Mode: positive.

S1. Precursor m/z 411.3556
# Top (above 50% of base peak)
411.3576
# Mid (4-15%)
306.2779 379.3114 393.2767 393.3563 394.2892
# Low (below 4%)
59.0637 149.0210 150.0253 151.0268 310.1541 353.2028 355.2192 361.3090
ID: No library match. No formula scored well. Observed at 3.6 min.

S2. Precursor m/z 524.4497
# Top (above 50% of base peak)
507.4247 [C28H59O7+ loss of NH3] 524.4539 [C28H62NO7+ precursor]
# Mid (4-15%)
89.0595 133.0860 313.3040 385.3232 464.2681 471.3794 471.4324 489.3614 489.4189 507.3251
# Low (below 4%)
116.1117 339.2961
ID: Ion C28H62NO7+, likely [M+NH4]+ of C28H58O7; structure open. A better scan would help confirm this. (p = 0.82). Observed at 3.5 min.
Possible structures for C28H58O7 [M+NH4]+ (probability): 44% CCCCCCCCCCCCCCCCOCCOCCOCCOCCOCCOCCO; 56% not listed

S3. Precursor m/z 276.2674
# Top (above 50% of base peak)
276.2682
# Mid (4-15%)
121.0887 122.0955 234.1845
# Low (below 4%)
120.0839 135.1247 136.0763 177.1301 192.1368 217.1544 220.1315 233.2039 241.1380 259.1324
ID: Tentative composition C19H34N+. Observed at 3.2 min.

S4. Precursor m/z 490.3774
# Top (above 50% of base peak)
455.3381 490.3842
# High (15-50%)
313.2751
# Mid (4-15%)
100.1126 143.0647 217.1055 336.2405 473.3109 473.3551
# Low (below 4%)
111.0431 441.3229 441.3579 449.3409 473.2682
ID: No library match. No formula scored well. Precursor loses H2O + NH3 to 455.3381. By mass alone: 100.1126 C6H14N+. Observed at 3.3 min.

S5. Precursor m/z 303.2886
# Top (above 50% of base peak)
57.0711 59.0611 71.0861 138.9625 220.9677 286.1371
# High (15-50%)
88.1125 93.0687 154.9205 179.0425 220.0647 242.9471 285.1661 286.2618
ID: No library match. No formula scored well. Precursor loses NH3 to 286.2618. By mass alone: 93.0687 C7H9+, 88.1125 C5H14N+, 71.0861 C5H11+, 59.0611 C2H7N2+. Observed at 2.9 min.

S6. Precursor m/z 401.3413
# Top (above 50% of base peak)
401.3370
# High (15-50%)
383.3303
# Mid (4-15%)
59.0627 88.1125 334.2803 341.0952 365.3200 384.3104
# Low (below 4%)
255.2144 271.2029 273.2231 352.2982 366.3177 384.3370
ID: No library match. No formula scored well. Precursor loses H2O to 383.3303, 2 H2O to 365.3200. By mass alone: 88.1125 C5H14N+. Observed at 2.7 min.

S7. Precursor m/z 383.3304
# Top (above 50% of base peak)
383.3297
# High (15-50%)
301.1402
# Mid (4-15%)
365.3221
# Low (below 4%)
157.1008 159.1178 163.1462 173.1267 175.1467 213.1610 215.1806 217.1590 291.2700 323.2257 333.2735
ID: Ion formula C27H43O+; adduct and structure open. A better scan would help confirm this. Observed at 2.7 min.

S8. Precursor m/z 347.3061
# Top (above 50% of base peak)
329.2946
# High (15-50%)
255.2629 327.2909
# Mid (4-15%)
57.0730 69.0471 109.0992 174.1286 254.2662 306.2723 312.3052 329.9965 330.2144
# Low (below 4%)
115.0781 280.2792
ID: Tentative composition C20H41O4+. What was isolated is the M+2 isotope of that ion. Observed at 3.1 min.

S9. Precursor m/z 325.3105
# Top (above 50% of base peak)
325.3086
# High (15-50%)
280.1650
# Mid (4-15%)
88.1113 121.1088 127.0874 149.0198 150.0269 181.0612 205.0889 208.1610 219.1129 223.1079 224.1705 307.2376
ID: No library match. No formula scored well. By mass alone: 88.1113 C5H14N+. Observed at 3.1 min.

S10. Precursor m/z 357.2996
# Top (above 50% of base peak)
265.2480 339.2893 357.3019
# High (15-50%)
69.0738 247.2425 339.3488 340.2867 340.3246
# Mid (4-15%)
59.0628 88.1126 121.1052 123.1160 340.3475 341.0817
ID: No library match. No formula scored well. Precursor loses H2O to 339.2893. By mass alone: 123.1160 C9H15+, 88.1126 C5H14N+. Observed at 2.8 min.

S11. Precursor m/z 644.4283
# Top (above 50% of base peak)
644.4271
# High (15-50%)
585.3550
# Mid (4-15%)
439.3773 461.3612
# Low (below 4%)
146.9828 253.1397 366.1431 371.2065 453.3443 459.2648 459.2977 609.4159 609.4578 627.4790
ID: Ion formula C32H64NNaO8P+; adduct and structure open. Observed at 3.8 min.

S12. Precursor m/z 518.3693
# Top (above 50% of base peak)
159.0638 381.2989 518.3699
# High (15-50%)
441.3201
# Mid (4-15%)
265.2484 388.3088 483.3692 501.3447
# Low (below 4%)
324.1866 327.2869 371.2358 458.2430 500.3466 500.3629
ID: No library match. No formula scored well. Observed at 3.1 min.

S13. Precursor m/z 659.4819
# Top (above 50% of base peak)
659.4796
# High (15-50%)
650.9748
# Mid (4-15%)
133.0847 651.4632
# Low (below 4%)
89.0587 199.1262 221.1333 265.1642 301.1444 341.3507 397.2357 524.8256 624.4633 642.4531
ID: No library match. No formula scored well. Precursor loses NH3 to 642.4531. By mass alone: 89.0587 C4H9O2+. Observed at 3.5 min.

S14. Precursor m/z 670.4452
# Top (above 50% of base peak)
670.4426 [C36H65NO8P+ precursor]
# Mid (4-15%)
487.3738 [C31H51O4+] 611.3641
# Low (below 4%)
146.9792 279.1474 279.1596 [C16H23O4+] 392.2962 392.3227 413.2617 465.3851 465.4158 529.4056 611.3961 [C33H58NO7P+•] 668.3143
ID: Tentatively the lipid PC 28:4 (C36H65NO8P, [M]+). (p = 0.52). Observed at 3.8 min.

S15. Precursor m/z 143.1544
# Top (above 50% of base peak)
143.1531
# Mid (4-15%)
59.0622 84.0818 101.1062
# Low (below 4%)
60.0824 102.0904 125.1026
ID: Ion C8H19N2+, likely [M+H]+ of C8H18N2; structure open. Observed at 3.1 min.

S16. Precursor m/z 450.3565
# Top (above 50% of base peak)
450.3547 [C27H48NO4+ precursor]
# High (15-50%)
397.3106 [C27H41O2+ loss of 2 H2O + NH3] 415.3203 [C27H43O3+ loss of H2O + NH3]
# Mid (4-15%)
59.0616 81.0703 [C6H9+] 88.1130 141.1277 [C9H17O+] 305.2459 [C20H33O2+] 379.3052 [C23H41NO3+•] 433.3211
# Low (below 4%)
259.2378 369.3168 379.2856 433.3542
ID: Tentative composition C27H48NO4+. (p = 0.77). Observed at 2.7 min.

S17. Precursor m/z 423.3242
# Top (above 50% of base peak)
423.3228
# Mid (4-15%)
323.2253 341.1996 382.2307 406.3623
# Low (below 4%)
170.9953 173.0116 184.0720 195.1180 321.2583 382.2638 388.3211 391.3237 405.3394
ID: Ion formula C27H44NaO2+; adduct and structure open. This ion alone may not settle the call. Observed at 3.2 min.

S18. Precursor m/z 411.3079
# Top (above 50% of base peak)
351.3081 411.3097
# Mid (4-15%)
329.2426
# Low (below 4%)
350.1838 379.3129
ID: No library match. Ranked ion formulas (unconfirmed): C28H43S+ (46% of fragment height). Observed at 3.2 min.

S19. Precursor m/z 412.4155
# Top (above 50% of base peak)
395.3892 [C26H51O2+ loss of NH3]
# High (15-50%)
412.4119 [C26H54NO2+ precursor]
# Mid (4-15%)
88.1128 [C5H14N+] 301.1449 376.2993 377.3387 395.3454
# Low (below 4%)
59.0611 95.0823 100.1128 123.1161 151.1511 324.3229 394.3768
ID: Tentative composition C26H54NO2+. The call may need more than this one scan. (p = 0.76). Observed at 3.7 min.

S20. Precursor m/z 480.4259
# Top (above 50% of base peak)
88.1120 463.3975 [C26H55O6+ loss of NH3]
# High (15-50%)
89.1170 167.9924 439.3234
# Mid (4-15%)
133.0858 177.1086 239.1501 313.3151 462.2475 462.4205
# Low (below 4%)
89.0734 281.0559 445.3665
ID: Tentative composition C26H58NO6+. (p = 0.89). Observed at 3.6 min.

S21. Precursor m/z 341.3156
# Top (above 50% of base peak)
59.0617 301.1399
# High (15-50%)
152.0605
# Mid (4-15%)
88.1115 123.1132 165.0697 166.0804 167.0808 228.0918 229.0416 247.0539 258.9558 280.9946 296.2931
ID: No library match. No formula scored well. Precursor loses CH3NO to 296.2931. By mass alone: 88.1115 C5H14N+. Observed at 3.0 min.

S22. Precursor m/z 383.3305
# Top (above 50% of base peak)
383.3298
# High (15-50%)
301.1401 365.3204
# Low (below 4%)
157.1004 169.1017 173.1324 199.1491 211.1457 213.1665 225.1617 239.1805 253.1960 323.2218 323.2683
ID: Tentative composition C27H43O+. This ion alone may not settle the call. Observed at 3.8 min.

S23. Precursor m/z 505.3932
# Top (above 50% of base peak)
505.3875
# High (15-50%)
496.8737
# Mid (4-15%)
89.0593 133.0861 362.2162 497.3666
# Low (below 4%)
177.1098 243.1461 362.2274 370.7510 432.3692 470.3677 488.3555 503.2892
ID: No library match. No formula scored well. By mass alone: 133.0861 C6H13O3+, 89.0593 C4H9O2+. Commonly read as 89.0593 (polyethylene glycol unit), though other structures fit. Observed at 3.8 min.

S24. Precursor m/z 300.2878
# Top (above 50% of base peak)
265.2518 [C18H33O+ loss of H2O + NH3] 283.2632 [C18H35O2+ loss of NH3] 300.2893 [C18H38NO2+ precursor]
# High (15-50%)
247.2411 [C18H31+ loss of 2 H2O + NH3] 283.1707
# Mid (4-15%)
69.0685 97.0656 135.1170 [C10H15+] 139.1119 [C9H15O+] 149.1327 [C11H17+] 163.1487 180.9786 187.0012 239.9953
ID: Tentatively the lipid FA 18:1 (C18H34O2, [M+NH4]+). A better scan would help confirm this. (p = 0.60). Observed at 3.3 min.

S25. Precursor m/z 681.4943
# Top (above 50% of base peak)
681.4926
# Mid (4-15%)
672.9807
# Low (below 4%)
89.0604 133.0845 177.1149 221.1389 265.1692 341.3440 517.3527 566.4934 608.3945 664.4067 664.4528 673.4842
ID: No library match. No formula scored well. By mass alone: 89.0604 C4H9O2+. Commonly read as 89.0604 (polyethylene glycol unit), though other structures fit. Observed at 3.3 min.

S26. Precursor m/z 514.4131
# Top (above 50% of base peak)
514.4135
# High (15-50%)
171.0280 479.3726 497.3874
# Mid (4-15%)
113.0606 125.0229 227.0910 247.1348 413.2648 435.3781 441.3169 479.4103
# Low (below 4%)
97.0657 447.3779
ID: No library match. No formula scored well. Precursor loses H2O + NH3 to 479.3726. Observed at 3.5 min.

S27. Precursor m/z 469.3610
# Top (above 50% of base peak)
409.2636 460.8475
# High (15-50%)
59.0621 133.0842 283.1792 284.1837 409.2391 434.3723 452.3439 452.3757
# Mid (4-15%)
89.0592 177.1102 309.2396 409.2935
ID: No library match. No formula scored well. By mass alone: 89.0592 C4H9O2+. Observed at 3.0 min.

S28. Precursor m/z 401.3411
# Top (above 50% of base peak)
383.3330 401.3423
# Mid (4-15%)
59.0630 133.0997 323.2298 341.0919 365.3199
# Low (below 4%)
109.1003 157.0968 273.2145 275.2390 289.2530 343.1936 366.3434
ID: Ion C27H45O2+, likely [M+H]+ of C27H44O2; structure open. Observed at 3.2 min.

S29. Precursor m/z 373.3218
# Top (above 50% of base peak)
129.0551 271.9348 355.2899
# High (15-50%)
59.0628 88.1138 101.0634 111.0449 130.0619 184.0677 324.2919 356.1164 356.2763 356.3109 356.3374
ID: Tentative composition C22H43O4+. What was isolated is the M+2 isotope of that ion. Observed at 3.3 min.

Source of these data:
Source: Mus musculus
Study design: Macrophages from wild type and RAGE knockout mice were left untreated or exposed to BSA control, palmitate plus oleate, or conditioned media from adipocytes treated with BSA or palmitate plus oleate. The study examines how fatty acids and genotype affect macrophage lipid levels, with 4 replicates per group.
Method: QTOF positive mode
Genotype: RAGE knockout
Material: macrophages
Treatment: BSA (control)
Title: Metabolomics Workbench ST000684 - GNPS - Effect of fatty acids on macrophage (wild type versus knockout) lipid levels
